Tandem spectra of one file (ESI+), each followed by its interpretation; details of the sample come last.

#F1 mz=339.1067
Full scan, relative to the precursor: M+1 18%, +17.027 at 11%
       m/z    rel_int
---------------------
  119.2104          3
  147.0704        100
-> Reads as siloxane background ion. This scan alone may not settle the call. Estimated probability 0.93. Observed at 18.3 min. CE 35.

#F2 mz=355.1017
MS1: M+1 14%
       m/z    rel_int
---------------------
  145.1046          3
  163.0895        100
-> Ion formula C16H19O9+; adduct and structure open. This scan alone may not settle the call. Much of the strong signal is not assigned to this ion. Observed at 18.3 min. CE 35.

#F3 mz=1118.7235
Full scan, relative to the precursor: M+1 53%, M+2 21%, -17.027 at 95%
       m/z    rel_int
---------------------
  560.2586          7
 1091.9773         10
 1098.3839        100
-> Ion formula probably C60H96N9O11+. Another ion of the same compound would help confirm this. Much of the strong signal is not assigned to this ion. Observed at 18.4 min. CE 35.

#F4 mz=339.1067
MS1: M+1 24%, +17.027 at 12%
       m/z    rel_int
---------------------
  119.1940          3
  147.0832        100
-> Reads as siloxane background ion. This scan alone may not settle the call. Estimated probability 0.93. Observed at 18.4 min. CE 35.

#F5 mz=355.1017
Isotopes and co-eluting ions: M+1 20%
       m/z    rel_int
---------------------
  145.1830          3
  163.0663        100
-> Ion formula C16H19O9+; adduct and structure open. This scan alone may not settle the call. Much of the strong signal is not assigned to this ion. Observed at 18.4 min. CE 35.

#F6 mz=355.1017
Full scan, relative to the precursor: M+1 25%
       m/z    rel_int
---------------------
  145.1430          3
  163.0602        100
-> [M+H]+ of C16H18O9; probably Chlorogenic Acid, O=C(C=Cc1ccc(O)c(O)c1)OC1CC(O)(C(=O)O)CC(O)C1O or a near isomer. This scan alone may not settle the call. Estimated probability 0.81. Observed at 18.4 min. CE 35.
Assigned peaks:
163.0602 C6H11O5+
Possible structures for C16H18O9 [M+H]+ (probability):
Chlorogenic Acid, O=C(C=Cc1ccc(O)c(O)c1)OC1CC(O)(C(=O)O)CC(O)C1O: 0.43
Cryptochlorogenic acid, O=C(C=Cc1ccc(O)c(O)c1)OC1C(O)CC(O)(C(=O)O)CC1O: 0.10
1-Caffeoylquinic acid, O=C(C=Cc1ccc(O)c(O)c1)OC1(C(=O)O)CC(O)C(O)C(O)C1: 0.08
O=C(C=Cc1ccc(O)c(O)c1)OC1CC(O)C(C(=O)O)C(O)C1O: 0.03
O=C(C=Cc1ccc(O)c(O)c1)OC(=O)C1(O)CC(O)C(O)C(O)C1: 0.03
not listed: 0.33

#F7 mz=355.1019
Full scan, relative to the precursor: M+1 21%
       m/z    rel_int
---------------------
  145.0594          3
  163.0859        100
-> Ion formula C16H19O9+; adduct and structure open. This scan alone may not settle the call. Much of the strong signal is not assigned to this ion. Observed at 18.4 min. CE 35.

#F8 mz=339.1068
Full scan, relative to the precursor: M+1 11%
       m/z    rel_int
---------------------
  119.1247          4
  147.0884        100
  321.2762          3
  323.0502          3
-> Reads as siloxane background ion. This scan alone may not settle the call. Estimated probability 0.93. Observed at 18.4 min. CE 35.

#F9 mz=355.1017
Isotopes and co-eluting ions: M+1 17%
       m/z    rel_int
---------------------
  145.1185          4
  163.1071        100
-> Ion formula C16H19O9+; adduct and structure open. This scan alone may not settle the call. Much of the strong signal is not assigned to this ion. Observed at 18.5 min. CE 35.

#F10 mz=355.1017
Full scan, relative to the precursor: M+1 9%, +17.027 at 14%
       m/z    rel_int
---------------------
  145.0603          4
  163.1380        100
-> Ion formula C16H19O9+; adduct and structure open. This scan alone may not settle the call. Much of the strong signal is not assigned to this ion. Observed at 18.5 min. CE 35.

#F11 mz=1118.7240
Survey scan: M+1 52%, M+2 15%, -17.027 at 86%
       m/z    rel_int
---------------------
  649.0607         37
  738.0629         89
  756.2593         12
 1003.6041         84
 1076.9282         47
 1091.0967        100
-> Ion formula probably C60H96N9O11+. Another ion of the same compound would help confirm this. Much of the strong signal is not assigned to this ion. Observed at 18.5 min. CE 35.

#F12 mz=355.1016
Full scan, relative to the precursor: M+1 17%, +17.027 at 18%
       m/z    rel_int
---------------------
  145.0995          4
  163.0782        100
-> Ion formula C16H19O9+; adduct and structure open. This scan alone may not settle the call. Much of the strong signal is not assigned to this ion. Observed at 18.6 min. CE 35.

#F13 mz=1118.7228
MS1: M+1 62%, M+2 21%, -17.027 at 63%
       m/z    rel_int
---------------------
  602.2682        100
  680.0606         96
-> Ion formula probably C60H96N9O11+. Another ion of the same compound would help confirm this. Much of the strong signal is not assigned to this ion. Observed at 18.7 min. CE 35.

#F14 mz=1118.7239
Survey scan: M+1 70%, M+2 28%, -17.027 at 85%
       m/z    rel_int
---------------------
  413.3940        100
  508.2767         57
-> Tentatively Aureobasidin A, CCC(C)C1NC(=O)C2CCCN2C(=O)C(Cc2ccccc2)N(C)C(=O)C(Cc2ccccc2)NC(=O)C(C(C)C)N(C)C(=O)C(C(C)CC)OC(=O)C(C(C)(C)O)N(C)C(=O)C(CC(C)C)NC(=O)C(C(C)C)N(C)C1=O or a related isomer (C60H92N8O11, [M+NH4]+). Another ion of the same compound would help confirm this. Estimated probability 0.52. Observed at 18.8 min. CE 35.
Assigned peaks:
413.3940 C22H49N6O+

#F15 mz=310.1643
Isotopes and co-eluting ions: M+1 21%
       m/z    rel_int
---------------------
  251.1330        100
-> Ion formula probably C16H24NO5+. This scan alone may not settle the call. Much of the strong signal is not assigned to this ion. Observed at 19.3 min. CE 35.

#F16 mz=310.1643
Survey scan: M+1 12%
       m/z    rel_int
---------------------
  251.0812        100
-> Ion formula probably C16H24NO5+. This scan alone may not settle the call. Observed at 19.3 min. CE 35.

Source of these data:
Source given for the study: Brassica oleracea var. capitata
Instrument: LTQ-FT (Thermo Fisher Scientific)
Sample: organism: Brassica oleracea var. capitata; cultivar: Teruyoshi; tissue: leaf
Study: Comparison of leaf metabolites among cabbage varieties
